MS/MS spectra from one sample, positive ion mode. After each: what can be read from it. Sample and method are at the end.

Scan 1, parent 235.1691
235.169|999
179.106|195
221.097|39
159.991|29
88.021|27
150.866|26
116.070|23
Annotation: Best ion formula, uncertain: C15H23O2+. Estimated probability 0.86. Eluted at 4 s.
Peaks:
- 235.169 = C15H23O2+ (precursor)
- 179.106 = C11H15O2+ (C4H8 lost)

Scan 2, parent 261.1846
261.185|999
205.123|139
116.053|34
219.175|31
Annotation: C17H25O2+; most likely C17H24O2 as [M+H]+. No structure assigned. Estimated probability 0.79. Eluted at 3 s.
Peaks:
- 261.185 = C17H25O2+ (precursor)
- 219.175 = C15H23O+ (C2H2O lost)
- 205.123 = C13H17O2+ (C4H8 lost)

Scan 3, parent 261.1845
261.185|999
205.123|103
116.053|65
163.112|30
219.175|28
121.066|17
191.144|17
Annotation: C17H25O2+; most likely C17H24O2 as [M+H]+. No structure assigned. Estimated probability 0.77. Eluted at 8 s.
Peaks:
- 261.185 = C17H25O2+ (precursor)
- 219.175 = C15H23O+ (C2H2O lost)
- 205.123 = C13H17O2+ (C4H8 lost)
- 191.144 = C13H19O+ (C4H6O lost)
- 163.112 = C11H15O+ (C6H10O lost)
- 121.066 = C8H9O+ (C9H16O lost)

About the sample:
Source given for the study: environmental samples
Mass spectrometer: Q Exactive
Preparation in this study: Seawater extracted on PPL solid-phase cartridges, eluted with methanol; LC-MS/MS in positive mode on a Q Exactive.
Extract: PPL solid-phase extraction
Material: seawater dissolved organic matter
Method: positive mode
Project: Marine DOM Hawaii K-Bay Survey
